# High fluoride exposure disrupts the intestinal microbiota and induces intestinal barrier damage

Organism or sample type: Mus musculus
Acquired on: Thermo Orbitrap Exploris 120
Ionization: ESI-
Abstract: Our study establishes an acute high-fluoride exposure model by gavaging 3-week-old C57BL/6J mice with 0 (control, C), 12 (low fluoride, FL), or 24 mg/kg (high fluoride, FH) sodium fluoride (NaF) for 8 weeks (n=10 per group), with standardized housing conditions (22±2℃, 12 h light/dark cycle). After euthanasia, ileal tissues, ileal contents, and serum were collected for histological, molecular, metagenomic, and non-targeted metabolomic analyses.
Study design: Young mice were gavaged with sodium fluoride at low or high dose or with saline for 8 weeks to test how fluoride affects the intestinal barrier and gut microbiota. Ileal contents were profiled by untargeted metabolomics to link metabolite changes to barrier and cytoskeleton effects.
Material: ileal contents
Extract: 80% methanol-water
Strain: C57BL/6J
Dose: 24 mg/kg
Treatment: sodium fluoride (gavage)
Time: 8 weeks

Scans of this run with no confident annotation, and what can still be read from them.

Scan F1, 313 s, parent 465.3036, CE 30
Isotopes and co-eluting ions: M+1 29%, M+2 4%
96.960; 100 [HO4S-] / 465.304; 79 [C27H45O4S- precursor] / 152.996; 5
Call: Likely formula C27H46O4S ([M-H]-, ion C27H45O4S-). Class: Steroids and steroid derivatives. A better scan would help confirm this. (p = 0.78).
Structure candidates for C27H46O4S [M-H]-, most likely first: cholesterol sulfate, CC(C)CCCC(C)C1CCC2C3CC=C4CC(OS(=O)(=O)O)CCC4(C)C3CCC12C, p=32% | CC(C)CCCC(C)C1CCC2C3CC=C4C(OS(=O)(=O)O)CCCC4(C)C3CCC12C, p=12% | CC(CCC(C)(C)C)C1CCC2C3CC=C4CC(OS(=O)(=O)O)CCC4(C)C3CCC12C, p=8% | CC(C)CCCC(C)C1CC2C3CC=C4CC(OS(=O)(=O)O)CCC4(C)C3CCC2(C)C1, p=6% | CC(C)CCCC(C)C1CCC2C3CC=C4CCCC(OS(=O)(=O)O)C4(C)C3CCC12C, p=4% | something else, p=38%

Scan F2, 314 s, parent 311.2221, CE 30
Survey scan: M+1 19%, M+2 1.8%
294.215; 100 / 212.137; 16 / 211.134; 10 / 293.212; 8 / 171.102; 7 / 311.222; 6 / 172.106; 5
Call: The ion is C18H31O4-. Much of the strong signal is not assigned to this ion.

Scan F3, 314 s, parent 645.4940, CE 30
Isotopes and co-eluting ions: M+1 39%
645.493; 100 [C36H69O9- precursor] / 627.482; 6 [C36H67O8- (loss of H2O)] / 364.169; 2 / 469.324; 2 / 113.024; 2 [C5H5O3-] / 610.161; 1 / 171.006; 1 / 311.222; 1 [C18H31O4-] / 331.248; 1 [C18H35O5-] / 425.306; 1 / 175.024; 1 [C6H7O6-] / 313.238; 1 [C18H33O4-] / 116.928; 1 / 599.229; 1
Call: Likely formula C36H70O9 ([M-H]-, ion C36H69O9-). A better scan would help confirm this. (p = 0.72).
Structure candidates for C36H70O9 [M-H]-, most likely first: O=C(O)CCCCCCCC(O)C(O)CCCCCCCCOC(=O)CCCCCCCC(O)C(O)CCCCCCCCO, p=17% | O=C(O)CCCCCCCC(OC(CCCCCCCC(=O)O)C(O)CCCCCCCCO)C(O)CCCCCCCCO (in silico), p=3% | something else, p=80%

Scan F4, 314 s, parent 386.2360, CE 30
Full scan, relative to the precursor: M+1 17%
386.236; 100 [C20H36NO4S- precursor] / 124.007; 3 [C2H6NO3S-] / 79.957; 1 / 75.009; 1 [C2H3O3-] / 80.965; 1 [HO3S-]
Call: Probably FA 18:2 amide of taurine, C20H37NO4S, as [M-H]-. (p = 0.81)

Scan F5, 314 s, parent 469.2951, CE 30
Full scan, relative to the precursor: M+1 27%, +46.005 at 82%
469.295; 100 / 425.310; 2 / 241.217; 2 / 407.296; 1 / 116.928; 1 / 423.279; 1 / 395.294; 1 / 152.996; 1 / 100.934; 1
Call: The ion is C29H41O5-. A better scan would help confirm this.

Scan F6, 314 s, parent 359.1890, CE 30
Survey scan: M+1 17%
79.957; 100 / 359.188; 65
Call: Ion formula probably C18H31O5S-. (p = 0.67).
Structure candidates for C18H32O5S [M-H]-, most likely first: 12-sulfooctadeca-9,12-dienoic acid, CCCCCC=C(CC=CCCCCCCCC(=O)O)S(=O)(=O)O, p=18% | 2-sulfooctadeca-9,12-dienoic acid, CCCCCC=CCC=CCCCCCCC(C(=O)O)S(=O)(=O)O, p=5% | something else, p=77%

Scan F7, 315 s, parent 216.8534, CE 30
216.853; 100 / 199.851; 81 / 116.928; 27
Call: Reads as inorganic or metal-containing ion. (p = 0.80)

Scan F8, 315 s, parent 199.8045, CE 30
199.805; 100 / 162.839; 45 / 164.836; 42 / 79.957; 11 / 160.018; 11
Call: Reads as inorganic or metal-containing ion. (p = 0.80)
